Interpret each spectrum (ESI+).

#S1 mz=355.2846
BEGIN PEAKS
81.0702 0.39 (C6H9+)
93.0685 0.27 (C7H9+)
95.0852 0.85 (C7H11+)
109.1008 0.49 (C8H13+)
121.0999 0.37 (C9H13+)
123.1156 0.45 (C9H15+)
133.1009 0.47 (C10H13+)
147.1156 0.38 (C11H15+)
149.1335 0.27
161.1313 0.37 (C12H17+)
163.1473 0.30 (C12H19+)
175.1473 0.24 (C13H19+)
245.2277 0.62
263.2380 1.00
END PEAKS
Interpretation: The ion is C21H39O4+. Retention 8.1 min.

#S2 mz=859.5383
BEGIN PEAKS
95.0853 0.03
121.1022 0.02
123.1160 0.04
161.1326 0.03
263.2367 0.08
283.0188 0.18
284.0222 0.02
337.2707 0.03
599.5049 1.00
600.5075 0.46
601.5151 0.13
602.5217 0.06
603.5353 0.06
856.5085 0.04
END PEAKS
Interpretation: The ion is C45H80O13P+. Retention 8.4 min.

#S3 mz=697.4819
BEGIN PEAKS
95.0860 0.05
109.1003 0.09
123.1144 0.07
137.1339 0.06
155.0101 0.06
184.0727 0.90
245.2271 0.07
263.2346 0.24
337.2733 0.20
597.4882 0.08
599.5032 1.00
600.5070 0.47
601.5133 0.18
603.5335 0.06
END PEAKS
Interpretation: Losses from the precursor: H3PO4 to 599.5032. Small ions: 109.1003 C8H13+. No formula scored well. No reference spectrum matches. Retention 9.0 min.

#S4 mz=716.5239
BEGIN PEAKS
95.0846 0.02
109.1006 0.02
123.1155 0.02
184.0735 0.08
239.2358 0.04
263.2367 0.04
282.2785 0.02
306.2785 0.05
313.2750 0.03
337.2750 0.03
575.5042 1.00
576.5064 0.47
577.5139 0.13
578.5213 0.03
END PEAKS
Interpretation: The ion is C39H75NO8P+. Retention 9.1 min.

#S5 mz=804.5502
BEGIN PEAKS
86.0966 0.05 (C5H12N+)
146.9811 0.86 (C2H5NaO4P+)
164.9924 0.07 (C2H7NaO5P+)
184.0727 0.59
465.2392 0.06 (C25H38O6P+)
599.5034 0.26
600.5093 0.13
621.4854 0.70
622.4889 0.31
623.4966 0.15
745.4773 0.63 (C41H71NaO8P+)
746.4801 0.31
747.4941 0.16
804.5516 1.00 (C44H80NNaO8P+ precursor)
END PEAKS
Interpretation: Tentatively the lipid PC 36:4 (C44H80NO8P, [M+Na]+). Retention 9.1 min.

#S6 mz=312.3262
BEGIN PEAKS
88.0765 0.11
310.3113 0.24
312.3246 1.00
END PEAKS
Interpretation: The ion is C20H42NO+. This scan alone may not settle the call. Retention 9.4 min.

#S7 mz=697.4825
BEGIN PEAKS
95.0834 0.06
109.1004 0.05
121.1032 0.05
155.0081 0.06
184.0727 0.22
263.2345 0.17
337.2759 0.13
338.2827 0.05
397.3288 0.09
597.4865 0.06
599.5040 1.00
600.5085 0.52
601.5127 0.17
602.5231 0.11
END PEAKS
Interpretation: The ion is C39H70O8P+. Retention 9.6 min.

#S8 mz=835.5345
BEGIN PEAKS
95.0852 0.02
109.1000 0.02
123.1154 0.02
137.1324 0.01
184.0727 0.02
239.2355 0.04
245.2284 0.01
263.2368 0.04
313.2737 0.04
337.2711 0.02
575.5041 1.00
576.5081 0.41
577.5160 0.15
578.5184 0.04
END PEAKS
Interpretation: The ion is C43H80O13P+. Retention 9.6 min.

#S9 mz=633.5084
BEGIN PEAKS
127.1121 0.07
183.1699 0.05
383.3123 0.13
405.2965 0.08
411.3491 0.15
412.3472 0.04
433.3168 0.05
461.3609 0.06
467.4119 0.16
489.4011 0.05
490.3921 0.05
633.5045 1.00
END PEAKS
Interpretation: Tentative composition C37H70NaO6+. This scan alone may not settle the call. Retention 9.6 min.

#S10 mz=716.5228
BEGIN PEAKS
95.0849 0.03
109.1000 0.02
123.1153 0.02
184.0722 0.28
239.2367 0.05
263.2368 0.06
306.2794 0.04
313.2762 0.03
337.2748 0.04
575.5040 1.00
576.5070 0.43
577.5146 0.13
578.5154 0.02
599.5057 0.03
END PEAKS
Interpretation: The ion is C39H75NO8P+. Retention 9.7 min.

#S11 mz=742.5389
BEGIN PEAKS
95.0852 0.04
184.0727 0.69 (C5H15NO4P+)
263.2362 0.06 (C18H31O+)
265.2525 0.04 (C18H33O+)
306.2807 0.07
308.2913 0.04
337.2712 0.05 (C21H37O3+)
575.5053 0.06
599.5035 0.04 (C39H67O4+)
601.5196 1.00
602.5225 0.50
603.5337 0.38 (C39H71O4+)
604.5419 0.15
605.5405 0.03
END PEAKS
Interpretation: The ion is C41H77NO8P+. Retention 9.8 min.

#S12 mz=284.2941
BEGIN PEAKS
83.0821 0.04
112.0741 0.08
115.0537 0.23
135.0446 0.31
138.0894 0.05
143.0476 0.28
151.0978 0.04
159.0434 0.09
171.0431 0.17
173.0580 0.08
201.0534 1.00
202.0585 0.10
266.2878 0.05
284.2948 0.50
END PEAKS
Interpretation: The ion is C18H38NO+. This scan alone may not settle the call. Much of the strong signal is not assigned to this ion. Retention 9.8 min.

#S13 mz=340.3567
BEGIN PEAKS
88.0753 0.12 (C4H10NO+)
338.3405 0.04
340.3577 1.00 (C22H46NO+ precursor)
END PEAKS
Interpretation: C22H46NO+; most likely C22H45NO as [M+H]+. No structure assigned. Retention 10.0 min.
Candidates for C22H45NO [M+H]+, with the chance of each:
- 4-octadecylmorpholine, CCCCCCCCCCCCCCCCCCN1CCOCC1 0.15
- N-octadecylbutanamide, CCCCCCCCCCCCCCCCCCNC(=O)CCC 0.04
- other 0.81

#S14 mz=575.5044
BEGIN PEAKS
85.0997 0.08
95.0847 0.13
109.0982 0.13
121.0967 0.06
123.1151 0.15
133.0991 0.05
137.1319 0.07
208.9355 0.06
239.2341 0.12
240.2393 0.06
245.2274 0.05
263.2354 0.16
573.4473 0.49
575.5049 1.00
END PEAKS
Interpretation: Small ions: 137.1319 C10H17+, 121.0967 C4H13N2O2+, 95.0847 C7H11+. No formula scored well. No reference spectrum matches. Retention 10.0 min.

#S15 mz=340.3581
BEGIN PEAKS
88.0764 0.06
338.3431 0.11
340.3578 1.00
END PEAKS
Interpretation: The ion is C22H46NO+. This scan alone may not settle the call. Retention 10.0 min.

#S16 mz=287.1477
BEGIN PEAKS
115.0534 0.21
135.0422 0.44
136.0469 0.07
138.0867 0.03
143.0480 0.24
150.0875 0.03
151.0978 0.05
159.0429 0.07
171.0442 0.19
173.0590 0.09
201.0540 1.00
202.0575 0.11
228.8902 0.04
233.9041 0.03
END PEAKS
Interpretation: Tentative composition C17H20NO3+. The selected precursor is its M+1 isotope peak. Retention 10.0 min.

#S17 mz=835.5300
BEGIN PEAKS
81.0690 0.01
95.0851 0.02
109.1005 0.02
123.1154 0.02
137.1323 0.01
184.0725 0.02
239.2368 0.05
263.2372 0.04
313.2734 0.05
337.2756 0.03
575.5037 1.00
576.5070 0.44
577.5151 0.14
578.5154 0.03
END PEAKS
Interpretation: The ion is C43H80O13P+. Retention 10.1 min.

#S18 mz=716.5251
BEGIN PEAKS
184.0725 0.56 (C5H15NO4P+)
239.2394 0.06
263.2375 0.06
282.2775 0.11 (C18H36NO+)
536.5040 0.19
537.5065 0.06
554.5140 0.08 (C34H68NO4+)
575.5040 1.00
576.5059 0.39
577.5123 0.19
578.5203 0.05
599.5037 0.25
600.5094 0.08
621.4857 0.13 (C37H68NO4P+•)
END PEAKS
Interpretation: The ion is C39H75NO8P+. Retention 10.1 min.

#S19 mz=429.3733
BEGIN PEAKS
109.0988 0.04
136.0860 0.06
137.0928 0.08
139.0738 0.05 (C8H11O2+)
149.0953 0.11 (C10H13O+)
163.1129 0.11
164.0827 0.28 (C10H12O2+•)
165.0905 1.00 (C10H13O2+)
166.0953 0.19
177.0918 0.13
191.1065 0.16 (C12H15O2+)
205.1210 0.20 (C13H17O2+)
219.1375 0.06 (C14H19O2+)
429.3745 0.08 (C29H49O2+ precursor)
END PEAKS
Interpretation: C29H49O2+; most likely C29H48O2 as [M+H]+. No structure assigned. Retention 10.1 min.
Candidates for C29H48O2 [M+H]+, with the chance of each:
- C=C(C)CCCC(C)CCCC(C)CCCC1(C)CCc2c(C)c(O)c(C)c(C)c2O1 0.30
- C=C(C)C(CCC(C)CCCC(C)C)CCC1(C)CCc2c(C)c(O)c(C)c(C)c2O1 0.03
- other 0.67

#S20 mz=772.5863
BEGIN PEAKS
123.1171 0.03
184.0724 1.00 (C5H15NO4P+)
185.0772 0.04
195.0017 0.11
263.2363 0.03
337.2740 0.04
599.5039 0.17
600.5075 0.09 (C35H71NO4P+)
601.5156 0.03
631.5651 0.15 (C41H75O4+)
632.5684 0.05
633.5756 0.03
769.4973 0.03
772.5838 0.07 (C43H83NO8P+ precursor)
END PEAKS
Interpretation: Tentative composition C43H83NO8P+. Retention 10.5 min.

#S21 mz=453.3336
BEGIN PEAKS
187.0356 1.00 (C9H8NaO3+)
188.0402 0.10
189.0407 0.02
205.0457 0.06
228.0647 0.01
453.3322 0.18 (C28H46NaO3+ precursor)
END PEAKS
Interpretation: Tentative composition C28H46NaO3+. Retention 10.6 min.
Candidates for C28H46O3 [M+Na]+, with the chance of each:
- Cc1c(O)cc2c(c1C=O)OC(C)(CCCC(C)CCCC(C)CCCC(C)C)CC2 0.11
- Cc1cc(O)c(C=O)c2c1OC(C)(CCCC(C)CCCC(C)CCCC(C)C)CC2 0.10
- CC(=O)c1c(O)ccc2c1OC(C)(CCCC(C)CCCC(C)CCCC(C)C)CC2 0.06
- CC(=O)c1cc2c(cc1O)OC(C)(CCCC(C)CCCC(C)CCCC(C)C)CC2 0.04
- other 0.69

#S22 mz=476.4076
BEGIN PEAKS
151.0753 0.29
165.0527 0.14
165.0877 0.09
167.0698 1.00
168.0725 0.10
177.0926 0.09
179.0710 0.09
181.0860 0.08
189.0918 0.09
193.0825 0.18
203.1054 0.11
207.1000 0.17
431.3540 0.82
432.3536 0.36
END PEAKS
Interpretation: Small ions: 151.0753 C9H11O2+. No formula scored well. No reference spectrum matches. Retention 10.6 min.

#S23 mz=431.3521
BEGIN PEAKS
149.0955 0.10 (C10H13O+)
151.0747 0.20 (C9H11O2+)
163.1102 0.10 (C11H15O+)
164.0826 0.13 (C10H12O2+•)
165.0543 0.15 (C9H9O3+)
165.0908 1.00 (C10H13O2+)
166.0938 0.12
167.0690 0.40 (C9H11O3+)
177.0910 0.15 (C11H13O2+)
189.0898 0.09 (C12H13O2+)
191.1034 0.10
205.1209 0.17 (C13H17O2+)
429.3742 0.10
431.3535 0.08 (C28H47O3+ precursor)
END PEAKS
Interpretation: Tentative composition C28H47O3+. This scan alone may not settle the call. Retention 10.6 min.
Candidates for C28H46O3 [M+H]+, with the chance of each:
- CC1=C(C)C2=C(CCC(C)(CCCC(C)CCCC(C)CCCC(C)C)O2)C(=O)C1=O 0.07
- CC(=CCC1=C(O)C(C)=C(C)C(=O)C1=O)CCCC(C)CCCC(C)CCCC(C)C 0.04
- Cc1c(O)cc2c(c1C)OC(C)(CCCC(C)CCCC(C)CCCC(C)C)CC2=O 0.03
- other 0.86

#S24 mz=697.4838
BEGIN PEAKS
109.1000 0.10 (C8H13+)
120.9651 0.10
155.0098 0.10 (C3H8O5P+)
245.2205 0.10
263.2368 0.19 (C18H31O+)
337.2728 0.16 (C21H37O3+)
397.3310 0.14 (C24H45O4+)
575.5105 0.15
597.4888 0.15
599.5029 1.00 (C39H67O4+)
600.5043 0.37
601.5140 0.23 (C39H69O4+)
602.5136 0.09
603.5331 0.24
END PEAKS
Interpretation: C39H70O8P+; most likely C39H69O8P as [M+H]+. No structure assigned. Class: Glycerophospholipids. This scan alone may not settle the call. Retention 10.6 min.

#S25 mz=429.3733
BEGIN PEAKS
137.0956 0.07 (C9H13O+)
149.0959 0.10 (C10H13O+)
151.0750 0.06 (C9H11O2+)
163.1109 0.10 (C11H15O+)
164.0816 0.13 (C10H12O2+•)
165.0898 1.00 (C10H13O2+)
166.0945 0.10
167.0708 0.14
177.0916 0.17
191.1044 0.08
205.1232 0.14
219.1353 0.04
233.1556 0.05
429.3699 0.09 (C29H49O2+ precursor)
END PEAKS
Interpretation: The ion is C29H49O2+. This scan alone may not settle the call. Retention 10.7 min.
Candidates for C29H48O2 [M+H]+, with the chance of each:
- Cc1c(C)c2c(c(C)c1O)CCC(C)(C=CCC(C)CCCC(C)CCCC(C)C)O2 0.23
- other 0.77

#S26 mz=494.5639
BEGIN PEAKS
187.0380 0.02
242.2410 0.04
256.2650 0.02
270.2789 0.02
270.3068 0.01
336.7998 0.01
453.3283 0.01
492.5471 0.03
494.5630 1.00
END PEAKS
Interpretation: Tentative composition C34H72N+. This scan alone may not settle the call. Retention 10.8 min.

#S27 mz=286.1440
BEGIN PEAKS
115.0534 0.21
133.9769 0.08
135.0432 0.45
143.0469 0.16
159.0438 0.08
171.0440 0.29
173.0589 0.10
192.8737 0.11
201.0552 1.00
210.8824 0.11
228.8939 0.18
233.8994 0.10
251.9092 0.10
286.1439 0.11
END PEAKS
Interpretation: The ion is C17H20NO3+. This scan alone may not settle the call. Retention 11.2 min.

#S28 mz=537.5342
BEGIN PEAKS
281.2949 0.14 (C18H37N2+)
282.2788 1.00 (C18H36NO+)
283.2818 0.19
284.2827 0.01
299.3068 0.22
300.3109 0.07
537.5355 0.03 (C34H69N2O2+ precursor)
END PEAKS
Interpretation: [M+H]+ of C34H68N2O2; a weak lead is N-[2-(hexadecanoylamino)ethyl]hexadecanamide, CCCCCCCCCCCCCCCC(=O)NCCNC(=O)CCCCCCCCCCCCCCC or something close to it. Class: Fatty Acyls. Retention 11.9 min.
Candidates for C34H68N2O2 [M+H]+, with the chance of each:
- N-[2-(hexadecanoylamino)ethyl]hexadecanamide, CCCCCCCCCCCCCCCC(=O)NCCNC(=O)CCCCCCCCCCCCCCC 0.68
- other 0.32

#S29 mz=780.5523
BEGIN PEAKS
86.0959 0.04
146.9809 0.38 (C2H5NaO4P+)
184.0724 1.00
575.5029 0.11
576.5059 0.04
577.5177 0.06 (C37H69O4+)
597.4850 0.20
598.4880 0.09
599.4985 0.10
721.4779 0.23 (C39H71NaO8P+)
722.4835 0.10
723.4901 0.12 (C39H73NaO8P+)
724.4971 0.04
780.5513 0.33 (C42H80NNaO8P+ precursor)
END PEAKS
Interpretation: Tentative composition C42H80NNaO8P+. Class: Glycerophospholipids. Retention 13.1 min.

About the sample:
Source given for the study: food metagenome
MS platform: maXis
This injection: material: food; extract: ethanol-water; method: C18 reverse phase, positive ESI, maXis Impact HD
Data set: GFOP - Food - Plate1-26;28
Tags: Food, Global FoodOmics, GFOP, Beverage
